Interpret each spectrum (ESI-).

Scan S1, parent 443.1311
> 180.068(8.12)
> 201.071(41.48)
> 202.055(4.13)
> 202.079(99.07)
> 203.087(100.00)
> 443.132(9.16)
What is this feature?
Likely copper adduct ion: CuC12H32N2O11-. Eluted at 3.3 min. Collision energy 40.

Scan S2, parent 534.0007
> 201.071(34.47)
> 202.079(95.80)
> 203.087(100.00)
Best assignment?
No confident formula. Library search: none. Eluted at 3.3 min. Collision energy 40.

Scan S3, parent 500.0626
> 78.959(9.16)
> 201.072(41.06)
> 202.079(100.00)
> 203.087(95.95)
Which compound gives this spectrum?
Likely copper adduct ion: CuC18H21N4O9-. The spectrum may be mixed. Eluted at 3.3 min. Collision energy 40.

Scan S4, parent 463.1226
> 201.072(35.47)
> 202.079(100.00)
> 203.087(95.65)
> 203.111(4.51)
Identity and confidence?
Ranked ion formulas (unconfirmed): C16H32O9PS2-, score 0.11. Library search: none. Eluted at 3.4 min. Collision energy 40.

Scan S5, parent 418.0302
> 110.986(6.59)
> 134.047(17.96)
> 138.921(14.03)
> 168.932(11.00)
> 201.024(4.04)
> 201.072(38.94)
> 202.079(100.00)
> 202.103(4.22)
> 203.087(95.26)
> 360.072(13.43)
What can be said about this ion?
By mass alone: 134.047 C5H4N5-. Commonly read as 134.047 (deprotonated adenine), though other structures fit. Ranked ion formulas (unconfirmed): C20H13BrN5O-, score 0.27. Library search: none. Eluted at 3.4 min. Collision energy 40.

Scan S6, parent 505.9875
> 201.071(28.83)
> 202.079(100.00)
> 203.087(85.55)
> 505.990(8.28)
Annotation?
Likely copper adduct ion: CuC13H18N3O12Cl-. The spectrum may be mixed. Eluted at 3.4 min. Collision energy 10.

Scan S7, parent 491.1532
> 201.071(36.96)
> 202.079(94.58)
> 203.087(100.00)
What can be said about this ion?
Likely copper adduct ion: CuC16H37O11Na-. Eluted at 3.5 min. Collision energy 40.

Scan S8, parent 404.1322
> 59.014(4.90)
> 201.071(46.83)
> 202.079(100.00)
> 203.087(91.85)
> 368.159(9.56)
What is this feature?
Ranked ion formulas (unconfirmed): C24H22NO3S-, score 0.75. If right, neutral C24H23NO3S, [M-H]-. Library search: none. Eluted at 3.5 min. Collision energy 40.

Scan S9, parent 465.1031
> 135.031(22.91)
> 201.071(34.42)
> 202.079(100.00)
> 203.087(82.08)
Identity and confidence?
Likely copper adduct ion: CuC15H30O12-. Eluted at 3.5 min. Collision energy 40.

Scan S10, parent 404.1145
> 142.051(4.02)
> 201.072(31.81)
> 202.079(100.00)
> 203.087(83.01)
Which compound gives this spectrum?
Ranked ion formulas (unconfirmed): C23H18NO6-, score 0.38. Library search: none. Eluted at 3.5 min. Collision energy 40.

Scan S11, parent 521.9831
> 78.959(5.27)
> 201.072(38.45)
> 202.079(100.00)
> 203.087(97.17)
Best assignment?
Composition C10H15N5O14P3-; not identified further. Eluted at 3.6 min. Collision energy 40.

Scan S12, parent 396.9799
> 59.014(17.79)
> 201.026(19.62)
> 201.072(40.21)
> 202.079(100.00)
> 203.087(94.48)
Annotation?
By mass alone: 59.014 C2H3O2-. Ranked ion formulas (unconfirmed): C16H12ClO6P2-, score 0.42. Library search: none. Eluted at 3.7 min. Collision energy 40.

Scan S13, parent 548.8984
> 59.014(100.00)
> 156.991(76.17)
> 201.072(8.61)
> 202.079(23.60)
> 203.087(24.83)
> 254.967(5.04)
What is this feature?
Likely salt cluster ion: C6H8O14F6P2Na3-. Eluted at 3.8 min. Collision energy 40.

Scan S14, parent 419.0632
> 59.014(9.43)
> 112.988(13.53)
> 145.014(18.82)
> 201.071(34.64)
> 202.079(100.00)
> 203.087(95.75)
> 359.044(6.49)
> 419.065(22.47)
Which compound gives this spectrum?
Likely copper adduct ion: CuC16H22NO8-. Eluted at 3.8 min. Collision energy 40.

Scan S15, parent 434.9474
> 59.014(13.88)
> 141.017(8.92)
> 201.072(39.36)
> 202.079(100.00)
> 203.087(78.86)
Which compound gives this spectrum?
Likely salt cluster ion: C8H15O12PNaK2-. The spectrum may be mixed. Eluted at 3.9 min. Collision energy 40.

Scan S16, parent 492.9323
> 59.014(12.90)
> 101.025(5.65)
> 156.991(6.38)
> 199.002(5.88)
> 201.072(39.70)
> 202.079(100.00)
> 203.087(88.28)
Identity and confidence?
By mass alone: 101.025 C4H5O3-, 59.014 C2H3O2-. No confident formula. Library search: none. Eluted at 3.9 min. Collision energy 40.

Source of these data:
MS platform: Thermo Orbitrap Exploris 120
Preparation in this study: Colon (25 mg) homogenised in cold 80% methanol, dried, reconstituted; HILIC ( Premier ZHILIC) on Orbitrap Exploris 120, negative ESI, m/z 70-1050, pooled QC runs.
Run type: pooled QC
Sample: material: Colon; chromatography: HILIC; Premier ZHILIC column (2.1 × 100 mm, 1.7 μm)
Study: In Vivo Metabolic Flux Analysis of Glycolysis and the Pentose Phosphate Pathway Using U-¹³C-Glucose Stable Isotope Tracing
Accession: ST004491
